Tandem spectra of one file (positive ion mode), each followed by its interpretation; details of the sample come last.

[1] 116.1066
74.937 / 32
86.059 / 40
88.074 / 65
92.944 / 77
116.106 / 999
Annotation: Ion formula C6H14NO+; adduct and structure open. Retention 135 s.

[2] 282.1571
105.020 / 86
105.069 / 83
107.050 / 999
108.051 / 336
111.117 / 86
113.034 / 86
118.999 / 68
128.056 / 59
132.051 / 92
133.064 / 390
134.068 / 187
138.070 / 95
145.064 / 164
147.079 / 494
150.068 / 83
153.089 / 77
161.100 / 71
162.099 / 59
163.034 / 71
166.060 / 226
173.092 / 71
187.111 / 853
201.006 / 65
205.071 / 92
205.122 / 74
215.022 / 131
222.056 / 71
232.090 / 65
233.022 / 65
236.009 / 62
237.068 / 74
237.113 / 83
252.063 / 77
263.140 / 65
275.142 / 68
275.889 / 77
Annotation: Ion formula probably C19H21O2+. The selected precursor is its M+1 isotope peak. Confidence 0.87. Retention 199 s.

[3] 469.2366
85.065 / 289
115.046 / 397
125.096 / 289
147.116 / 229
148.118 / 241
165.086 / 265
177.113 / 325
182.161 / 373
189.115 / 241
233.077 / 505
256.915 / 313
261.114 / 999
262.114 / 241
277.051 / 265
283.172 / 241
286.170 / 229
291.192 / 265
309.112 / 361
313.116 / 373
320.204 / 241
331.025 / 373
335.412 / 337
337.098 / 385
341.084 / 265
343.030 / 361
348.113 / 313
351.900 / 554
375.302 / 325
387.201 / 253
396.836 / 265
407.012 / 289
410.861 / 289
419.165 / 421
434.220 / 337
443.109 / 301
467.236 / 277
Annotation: Small ions: 147.116 C11H15+, 85.065 C5H9O+. Formula: undetermined. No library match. Retention 264 s.

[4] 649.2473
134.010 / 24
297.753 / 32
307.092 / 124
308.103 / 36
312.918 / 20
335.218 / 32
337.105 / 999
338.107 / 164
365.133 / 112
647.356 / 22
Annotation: Ion formula probably C36H38N2NaO8+. A better scan would help confirm this. Confidence 0.77. Retention 291 s.
Possible structures for C18H19NO4 [2M+Na]+ (probability): Coumarin 314, CCOC(=O)c1cc2cc3c4c(c2oc1=O)CCCN4CCC3 (0.30) | something else (0.70)

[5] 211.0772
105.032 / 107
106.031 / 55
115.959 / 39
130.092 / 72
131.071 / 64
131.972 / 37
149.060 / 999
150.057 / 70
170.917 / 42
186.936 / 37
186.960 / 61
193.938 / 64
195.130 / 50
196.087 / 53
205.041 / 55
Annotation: Likely formula C11H15O2S ([M]+, ion C11H15O2S+). A better scan would help confirm this. Confidence 0.81. Retention 699 s.
Possible structures for C11H15O2S [M]+ (probability): C[S+](C)CCOC(=O)c1ccccc1 (in silico) (0.18) | something else (0.82)

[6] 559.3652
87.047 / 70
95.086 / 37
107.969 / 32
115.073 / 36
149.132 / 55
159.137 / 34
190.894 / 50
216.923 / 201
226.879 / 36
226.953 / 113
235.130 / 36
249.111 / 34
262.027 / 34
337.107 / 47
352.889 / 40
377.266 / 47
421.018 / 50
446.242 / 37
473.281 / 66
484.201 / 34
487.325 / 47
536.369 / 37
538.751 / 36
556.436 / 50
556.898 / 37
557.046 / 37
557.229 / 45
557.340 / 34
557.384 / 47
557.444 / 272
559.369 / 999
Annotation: Small ions: 149.132 C11H17+, 95.086 C7H11+. Formula: undetermined. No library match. Retention 490 s.

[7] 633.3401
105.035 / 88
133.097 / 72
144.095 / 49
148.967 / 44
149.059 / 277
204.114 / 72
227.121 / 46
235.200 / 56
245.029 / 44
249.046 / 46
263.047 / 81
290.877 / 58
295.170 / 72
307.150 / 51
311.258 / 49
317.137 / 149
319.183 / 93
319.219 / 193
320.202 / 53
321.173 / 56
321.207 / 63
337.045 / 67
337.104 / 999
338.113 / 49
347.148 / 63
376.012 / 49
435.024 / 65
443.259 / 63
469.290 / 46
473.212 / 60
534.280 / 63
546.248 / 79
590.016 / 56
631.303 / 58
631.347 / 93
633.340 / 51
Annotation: Ion formula probably C36H50NaO8+. Confidence 0.56. Retention 322 s.

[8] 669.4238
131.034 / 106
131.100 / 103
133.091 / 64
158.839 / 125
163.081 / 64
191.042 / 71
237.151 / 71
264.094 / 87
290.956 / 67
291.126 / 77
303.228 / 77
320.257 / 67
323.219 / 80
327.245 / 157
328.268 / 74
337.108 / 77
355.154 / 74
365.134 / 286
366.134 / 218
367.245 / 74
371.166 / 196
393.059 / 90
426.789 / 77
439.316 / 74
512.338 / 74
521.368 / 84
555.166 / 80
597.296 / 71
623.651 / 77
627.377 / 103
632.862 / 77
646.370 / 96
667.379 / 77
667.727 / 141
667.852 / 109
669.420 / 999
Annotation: Neutral losses: C3H6 to 627.377. Formula: undetermined. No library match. Retention 355 s.

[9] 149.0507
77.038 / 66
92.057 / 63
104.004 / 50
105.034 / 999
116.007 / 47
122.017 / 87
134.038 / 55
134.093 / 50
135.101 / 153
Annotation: Formula: undetermined. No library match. Retention 715 s.

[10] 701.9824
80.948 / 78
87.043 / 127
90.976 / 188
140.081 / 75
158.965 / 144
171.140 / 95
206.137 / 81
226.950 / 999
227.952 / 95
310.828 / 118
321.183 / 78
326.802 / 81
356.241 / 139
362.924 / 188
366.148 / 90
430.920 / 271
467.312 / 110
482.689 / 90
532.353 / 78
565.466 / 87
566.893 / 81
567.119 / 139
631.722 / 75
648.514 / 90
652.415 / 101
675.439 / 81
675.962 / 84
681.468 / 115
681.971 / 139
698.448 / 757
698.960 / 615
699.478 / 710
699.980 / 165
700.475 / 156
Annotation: Small ions: 140.081 C6H10N3O+, 87.043 C4H7O2+. Formula: undetermined. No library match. Retention 538 s.

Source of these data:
Organism or sample type: Homo sapiens
Acquired on: maXis
Preparation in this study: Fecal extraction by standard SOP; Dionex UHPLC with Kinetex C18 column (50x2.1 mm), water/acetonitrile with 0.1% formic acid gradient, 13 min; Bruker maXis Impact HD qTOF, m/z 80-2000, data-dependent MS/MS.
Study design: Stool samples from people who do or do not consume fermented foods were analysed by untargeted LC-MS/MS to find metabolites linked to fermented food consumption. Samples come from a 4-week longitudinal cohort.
Material: feces
Dataset: Danone fermentation study
Keywords: fecal, fermentation, fermented foods
